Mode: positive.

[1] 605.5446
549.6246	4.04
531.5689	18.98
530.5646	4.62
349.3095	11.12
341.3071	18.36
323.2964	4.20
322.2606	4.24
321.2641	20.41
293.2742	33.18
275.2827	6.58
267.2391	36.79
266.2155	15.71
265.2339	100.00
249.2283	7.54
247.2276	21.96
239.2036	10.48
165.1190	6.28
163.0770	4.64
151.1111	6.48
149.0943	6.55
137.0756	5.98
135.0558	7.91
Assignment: Tentative composition C39H73O4+. A better scan would help confirm this. RT = 70.2 min

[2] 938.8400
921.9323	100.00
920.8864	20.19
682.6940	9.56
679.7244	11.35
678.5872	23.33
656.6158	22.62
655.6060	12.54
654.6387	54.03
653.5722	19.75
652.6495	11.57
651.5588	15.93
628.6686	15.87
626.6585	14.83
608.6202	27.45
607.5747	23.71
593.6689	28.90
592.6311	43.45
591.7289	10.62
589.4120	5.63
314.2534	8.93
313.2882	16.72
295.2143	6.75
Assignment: Tentative composition C61H110NO5+. The selected precursor is its M+2 isotope peak. RT = 70.3 min

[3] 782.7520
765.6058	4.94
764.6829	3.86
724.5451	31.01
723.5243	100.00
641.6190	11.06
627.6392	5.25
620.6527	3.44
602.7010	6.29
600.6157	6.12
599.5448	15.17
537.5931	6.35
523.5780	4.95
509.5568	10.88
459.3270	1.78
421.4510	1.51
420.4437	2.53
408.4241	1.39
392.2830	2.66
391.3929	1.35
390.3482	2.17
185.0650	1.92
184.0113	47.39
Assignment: Tentative composition C49H100NO5+. A better scan would help confirm this. Much of the strong signal is not assigned to this ion. RT = 70.3 min

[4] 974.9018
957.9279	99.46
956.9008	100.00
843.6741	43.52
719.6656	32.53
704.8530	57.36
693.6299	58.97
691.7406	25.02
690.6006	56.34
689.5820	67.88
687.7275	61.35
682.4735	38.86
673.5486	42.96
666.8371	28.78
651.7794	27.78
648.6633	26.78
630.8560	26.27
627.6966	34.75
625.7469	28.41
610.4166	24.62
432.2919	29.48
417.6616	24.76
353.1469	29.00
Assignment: Tentative composition C62H120NO6+. RT = 70.4 min

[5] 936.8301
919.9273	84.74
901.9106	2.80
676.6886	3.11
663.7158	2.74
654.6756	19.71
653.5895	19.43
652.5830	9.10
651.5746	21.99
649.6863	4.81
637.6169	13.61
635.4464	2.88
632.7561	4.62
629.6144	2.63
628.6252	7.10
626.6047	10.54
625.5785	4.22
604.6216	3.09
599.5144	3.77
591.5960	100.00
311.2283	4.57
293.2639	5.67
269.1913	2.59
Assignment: Tentative composition C61H110NO5+. A better scan would help confirm this. RT = 70.4 min

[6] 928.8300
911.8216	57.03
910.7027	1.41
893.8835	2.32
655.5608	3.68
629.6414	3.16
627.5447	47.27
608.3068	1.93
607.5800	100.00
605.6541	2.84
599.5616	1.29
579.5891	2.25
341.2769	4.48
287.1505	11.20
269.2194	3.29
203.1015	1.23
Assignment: Tentative composition C59H110NO6+. A better scan would help confirm this. RT = 70.5 min

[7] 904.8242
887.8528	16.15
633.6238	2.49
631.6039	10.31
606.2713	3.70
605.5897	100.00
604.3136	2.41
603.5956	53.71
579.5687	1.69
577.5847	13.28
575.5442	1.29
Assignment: Composition C57H110NO6+; not identified further. A better scan would help confirm this. RT = 70.5 min

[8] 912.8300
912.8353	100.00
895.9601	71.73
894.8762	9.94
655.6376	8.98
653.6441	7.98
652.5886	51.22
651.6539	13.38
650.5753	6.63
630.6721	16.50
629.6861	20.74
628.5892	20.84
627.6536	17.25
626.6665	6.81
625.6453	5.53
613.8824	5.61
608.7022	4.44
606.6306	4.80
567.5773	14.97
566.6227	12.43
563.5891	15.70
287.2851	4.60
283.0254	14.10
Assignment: Tentative composition C59H110NO5+. A better scan would help confirm this. RT = 70.5 min

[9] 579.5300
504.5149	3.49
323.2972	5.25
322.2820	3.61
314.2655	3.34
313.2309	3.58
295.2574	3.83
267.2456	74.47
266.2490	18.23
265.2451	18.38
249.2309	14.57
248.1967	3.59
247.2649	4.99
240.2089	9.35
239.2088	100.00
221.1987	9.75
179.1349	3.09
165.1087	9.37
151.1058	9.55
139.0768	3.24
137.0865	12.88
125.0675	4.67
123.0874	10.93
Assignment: Composition C37H71O4+; not identified further. A better scan would help confirm this. RT = 70.6 min

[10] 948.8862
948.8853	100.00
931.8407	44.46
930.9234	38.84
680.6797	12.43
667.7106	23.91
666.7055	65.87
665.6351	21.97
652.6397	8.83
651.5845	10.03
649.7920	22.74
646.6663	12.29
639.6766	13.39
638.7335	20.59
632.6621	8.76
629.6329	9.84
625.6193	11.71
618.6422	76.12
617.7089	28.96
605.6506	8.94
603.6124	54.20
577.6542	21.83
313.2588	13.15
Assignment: Tentative composition C60H118NO6+. RT = 70.6 min

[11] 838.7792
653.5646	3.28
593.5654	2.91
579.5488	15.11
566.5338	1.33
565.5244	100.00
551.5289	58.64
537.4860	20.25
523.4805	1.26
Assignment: Composition C52H104NO6+; not identified further. RT = 70.7 min

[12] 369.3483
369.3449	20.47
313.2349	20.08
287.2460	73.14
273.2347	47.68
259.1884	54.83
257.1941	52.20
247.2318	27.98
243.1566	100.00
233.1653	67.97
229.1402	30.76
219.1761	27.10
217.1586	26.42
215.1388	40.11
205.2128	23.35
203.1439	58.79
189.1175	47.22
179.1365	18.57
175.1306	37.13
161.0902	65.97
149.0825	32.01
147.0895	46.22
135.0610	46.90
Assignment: Composition C27H45+; not identified further. A better scan would help confirm this. Much of the strong signal is not assigned to this ion. RT = 70.7 min

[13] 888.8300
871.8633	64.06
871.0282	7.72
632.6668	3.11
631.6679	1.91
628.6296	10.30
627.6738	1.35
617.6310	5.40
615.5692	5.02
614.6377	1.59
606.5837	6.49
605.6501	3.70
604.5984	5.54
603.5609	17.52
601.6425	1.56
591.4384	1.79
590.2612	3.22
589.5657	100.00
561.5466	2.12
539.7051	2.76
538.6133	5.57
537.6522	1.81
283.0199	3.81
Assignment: Tentative composition C57H110NO5+. A better scan would help confirm this. RT = 70.7 min

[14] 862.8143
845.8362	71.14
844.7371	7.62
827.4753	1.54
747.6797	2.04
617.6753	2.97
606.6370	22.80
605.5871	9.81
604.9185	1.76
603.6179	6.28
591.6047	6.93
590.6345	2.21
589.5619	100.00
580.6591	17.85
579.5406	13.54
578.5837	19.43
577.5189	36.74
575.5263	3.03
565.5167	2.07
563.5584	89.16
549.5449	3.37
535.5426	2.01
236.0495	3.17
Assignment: Tentative composition C55H108NO5+. A better scan would help confirm this. RT = 70.8 min

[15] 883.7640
866.8115	1.97
865.5993	3.66
629.6180	5.18
628.5567	18.65
627.5682	67.00 (C42H75O3+)
623.7018	3.92
606.6492	2.41
605.5699	7.79
602.5817	19.14
601.5302	79.49
600.5246	25.72
599.5215	100.00 (C36H71O6+)
583.6197	2.09
582.5882	3.68
581.6015	3.03
580.6128	3.98
579.6412	8.60 (C40H83O+)
578.6324	2.42
577.5932	10.28
574.5527	2.17
573.5649	4.09
551.6459	2.50
Assignment: Ion C55H104NaO6+, likely [M+Na]+ of C55H104O6; structure open. A better scan would help confirm this. Estimated probability 0.75. RT = 70.8 min

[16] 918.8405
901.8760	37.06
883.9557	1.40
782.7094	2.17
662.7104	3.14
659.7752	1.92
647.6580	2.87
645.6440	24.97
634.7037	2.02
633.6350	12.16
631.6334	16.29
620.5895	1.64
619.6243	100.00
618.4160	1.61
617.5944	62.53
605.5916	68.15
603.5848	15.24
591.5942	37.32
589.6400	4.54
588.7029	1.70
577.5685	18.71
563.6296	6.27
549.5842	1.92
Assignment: Tentative composition C58H112NO6+. RT = 70.9 min

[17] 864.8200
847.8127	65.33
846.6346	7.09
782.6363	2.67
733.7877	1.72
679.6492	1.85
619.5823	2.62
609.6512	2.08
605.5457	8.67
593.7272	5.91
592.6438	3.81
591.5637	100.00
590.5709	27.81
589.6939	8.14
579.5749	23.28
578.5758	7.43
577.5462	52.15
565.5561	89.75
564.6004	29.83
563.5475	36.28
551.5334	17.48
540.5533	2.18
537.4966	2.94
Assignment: Tentative composition C55H108NO5+. The selected precursor is its M+2 isotope peak. RT = 70.9 min

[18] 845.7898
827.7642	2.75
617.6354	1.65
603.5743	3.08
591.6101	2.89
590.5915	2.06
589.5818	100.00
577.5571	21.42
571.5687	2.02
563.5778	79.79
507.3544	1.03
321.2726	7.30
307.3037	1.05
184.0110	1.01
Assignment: Tentative composition C55H105O5+. A better scan would help confirm this. RT = 71.0 min

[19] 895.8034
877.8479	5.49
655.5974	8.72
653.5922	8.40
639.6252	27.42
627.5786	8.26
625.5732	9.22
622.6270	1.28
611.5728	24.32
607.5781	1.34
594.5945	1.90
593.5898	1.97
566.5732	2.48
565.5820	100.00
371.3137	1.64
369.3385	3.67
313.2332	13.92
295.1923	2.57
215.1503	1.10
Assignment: Composition C59H107O5+; not identified further. A better scan would help confirm this. RT = 71.0 min

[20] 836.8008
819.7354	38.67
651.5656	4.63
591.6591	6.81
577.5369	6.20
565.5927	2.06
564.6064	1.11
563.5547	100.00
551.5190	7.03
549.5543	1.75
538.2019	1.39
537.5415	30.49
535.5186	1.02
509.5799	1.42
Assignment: Tentative composition C53H106NO5+. Much of the strong signal is not assigned to this ion. RT = 71.1 min

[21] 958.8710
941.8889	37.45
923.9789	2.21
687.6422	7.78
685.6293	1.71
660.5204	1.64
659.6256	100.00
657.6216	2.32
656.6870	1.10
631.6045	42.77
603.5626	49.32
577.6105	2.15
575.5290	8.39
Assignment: Composition C61H116NO6+; not identified further. A better scan would help confirm this. RT = 71.1 min

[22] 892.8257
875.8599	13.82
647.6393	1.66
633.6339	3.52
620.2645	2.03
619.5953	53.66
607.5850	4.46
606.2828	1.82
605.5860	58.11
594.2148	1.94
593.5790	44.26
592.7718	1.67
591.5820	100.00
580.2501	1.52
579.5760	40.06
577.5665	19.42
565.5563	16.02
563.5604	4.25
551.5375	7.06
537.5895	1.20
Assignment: Composition C56H110NO6+; not identified further. A better scan would help confirm this. RT = 71.1 min

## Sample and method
Source: Homo sapiens
Acquired on: LTQ Orbitrap Velos
Preparation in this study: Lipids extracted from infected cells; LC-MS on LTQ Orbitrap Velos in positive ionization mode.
Treatment: icSARS-CoV delta ORF6 mutant infection
Time: 60 h post-infection
Dose: MOI 5
Strain: 2B4
Method: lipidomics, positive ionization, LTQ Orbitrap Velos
Material: cells
Project: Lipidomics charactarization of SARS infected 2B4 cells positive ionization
Tags: proteomics
Accession: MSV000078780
